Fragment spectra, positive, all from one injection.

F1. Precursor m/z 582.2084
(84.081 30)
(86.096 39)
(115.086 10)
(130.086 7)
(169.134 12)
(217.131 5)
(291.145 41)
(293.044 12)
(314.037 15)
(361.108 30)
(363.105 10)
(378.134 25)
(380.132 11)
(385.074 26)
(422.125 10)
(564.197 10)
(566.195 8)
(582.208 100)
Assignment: Fragments with one fitting formula: 169.134 C9H17N2O+, 130.086 C6H12NO2+, 115.086 C5H11N2O+, 86.096 C5H12N+, 84.081 C5H10N+. Often a marker: 86.096 (leucine or isoleucine immonium), 84.081 (lysine or pipecolate immonium); isomers are possible. Retention time: 1.5 min.

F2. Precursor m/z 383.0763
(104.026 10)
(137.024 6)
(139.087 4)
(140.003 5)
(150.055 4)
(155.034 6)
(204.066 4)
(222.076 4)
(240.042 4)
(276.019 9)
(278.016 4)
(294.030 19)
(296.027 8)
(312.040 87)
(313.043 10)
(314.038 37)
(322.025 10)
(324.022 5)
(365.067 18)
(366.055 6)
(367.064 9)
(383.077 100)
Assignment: Neutral losses: H2O to 365.067. Likely Bactobolin, CC(N)C(=O)NC1C2C(=C(O)CC(O)C2O)C(=O)OC1(C)C(Cl)Cl (C14H20Cl2N2O6, [M+H]+). Retention time: 1.8 min.
Ranked candidates for C14H20Cl2N2O6 [M+H]+: Bactobolin, CC(N)C(=O)NC1C2C(=C(O)CC(O)C2O)C(=O)OC1(C)C(Cl)Cl, p=71% | CC(N)C(=O)NC1C2C(=O)C(=O)C(O)C(O)C2COC1(C)C(Cl)Cl, p=3% | other, p=26%

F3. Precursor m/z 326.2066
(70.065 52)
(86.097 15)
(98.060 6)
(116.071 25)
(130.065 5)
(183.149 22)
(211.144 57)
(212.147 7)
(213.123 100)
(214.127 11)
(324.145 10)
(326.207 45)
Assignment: [M+H]+ of C16H27N3O4; a weak lead is Ile-Pro-Pro, CCC(C)C(N)C(=O)N1CCCC1C(=O)N1CCCC1C(=O)O or something close to it. Retention time: 1.0 min.
Ranked candidates for C16H27N3O4 [M+H]+: Ile-Pro-Pro, CCC(C)C(N)C(=O)N1CCCC1C(=O)N1CCCC1C(=O)O, p=55% | Leu-Pro-Pro, CC(C)CC(N)C(=O)N1CCCC1C(=O)N1CCCC1C(=O)O, p=13% | other, p=32%

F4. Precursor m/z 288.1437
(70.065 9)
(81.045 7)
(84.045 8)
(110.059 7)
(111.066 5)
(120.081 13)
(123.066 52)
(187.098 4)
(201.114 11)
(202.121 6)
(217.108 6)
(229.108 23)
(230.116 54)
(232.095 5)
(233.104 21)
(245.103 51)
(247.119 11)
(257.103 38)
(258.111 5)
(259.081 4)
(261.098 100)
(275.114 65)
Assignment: Neutral losses: CH5N to 257.103. Fragments with one fitting formula: 123.066 C5H7N4+, 120.081 C8H10N+, 84.045 C4H6NO+, 81.045 C4H5N2+, 70.065 C4H8N+. Retention time: 1.5 min.

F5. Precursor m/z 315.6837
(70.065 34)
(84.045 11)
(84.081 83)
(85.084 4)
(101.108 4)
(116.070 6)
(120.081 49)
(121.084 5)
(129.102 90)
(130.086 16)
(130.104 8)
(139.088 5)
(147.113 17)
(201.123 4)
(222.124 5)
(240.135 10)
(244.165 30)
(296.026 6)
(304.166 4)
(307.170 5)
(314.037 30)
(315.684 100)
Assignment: Fragments with one fitting formula: 84.081 C5H10N+, 84.045 C4H6NO+, 70.065 C4H8N+. Often a marker: 84.081 (lysine or pipecolate immonium), 70.065 (proline immonium); isomers are possible. Retention time: 1.6 min.

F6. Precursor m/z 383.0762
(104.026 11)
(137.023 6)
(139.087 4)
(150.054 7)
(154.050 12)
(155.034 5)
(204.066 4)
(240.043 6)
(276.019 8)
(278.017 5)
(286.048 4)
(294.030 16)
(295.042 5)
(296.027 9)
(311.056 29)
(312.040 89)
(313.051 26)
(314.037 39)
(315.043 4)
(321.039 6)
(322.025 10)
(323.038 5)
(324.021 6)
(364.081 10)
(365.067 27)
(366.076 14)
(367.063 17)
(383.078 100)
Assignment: Neutral losses: H2O to 365.067. [M+H]+ of C14H20Cl2N2O6; best candidate, uncertain: Bactobolin, CC(N)C(=O)NC1C2C(=C(O)CC(O)C2O)C(=O)OC1(C)C(Cl)Cl. Class: Benzopyrans. Retention time: 1.0 min.
Ranked candidates for C14H20Cl2N2O6 [M+H]+: Bactobolin, CC(N)C(=O)NC1C2C(=C(O)CC(O)C2O)C(=O)OC1(C)C(Cl)Cl, p=68% | CC(N)C(=O)NC1C2C(=O)C(=O)C(O)C(O)C2COC1(C)C(Cl)Cl, p=3% | other, p=29%

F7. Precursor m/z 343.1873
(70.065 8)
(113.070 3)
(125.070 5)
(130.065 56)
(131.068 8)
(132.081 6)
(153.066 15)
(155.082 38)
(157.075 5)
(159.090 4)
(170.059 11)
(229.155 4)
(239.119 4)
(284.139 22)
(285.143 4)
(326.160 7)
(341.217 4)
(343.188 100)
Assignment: Neutral losses: NH3 to 326.160. [M+H]+ of C17H22N6O2; a weak lead is NC(N)=NCCCC1NC(=O)C(Cc2c[nH]c3ccccc23)NC1=O or something close to it. Class: Indoles and derivatives. Retention time: 1.1 min.
Ranked candidates for C17H22N6O2 [M+H]+: NC(N)=NCCCC1NC(=O)C(Cc2c[nH]c3ccccc23)NC1=O, p=61% | other, p=39%

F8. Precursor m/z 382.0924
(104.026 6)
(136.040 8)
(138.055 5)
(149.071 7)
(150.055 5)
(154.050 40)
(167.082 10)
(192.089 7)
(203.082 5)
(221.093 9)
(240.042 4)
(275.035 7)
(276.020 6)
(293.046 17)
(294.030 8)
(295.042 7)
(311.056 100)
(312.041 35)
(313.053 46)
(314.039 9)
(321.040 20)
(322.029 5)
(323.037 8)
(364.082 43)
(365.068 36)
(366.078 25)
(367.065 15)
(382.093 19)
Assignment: Neutral losses: H2O to 364.082. Fragments with one fitting formula: 167.082 C8H11N2O2+, 154.050 C7H8NO3+. Retention time: 1.2 min.

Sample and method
Species: Burkholderia
Mass spectrometer: impact
Strain: Burkholderia multivorans CF-1
Extract: solid-phase extraction
Time: 48 h
Medium: LB
Dataset: Burkholderia trimethoprim LB
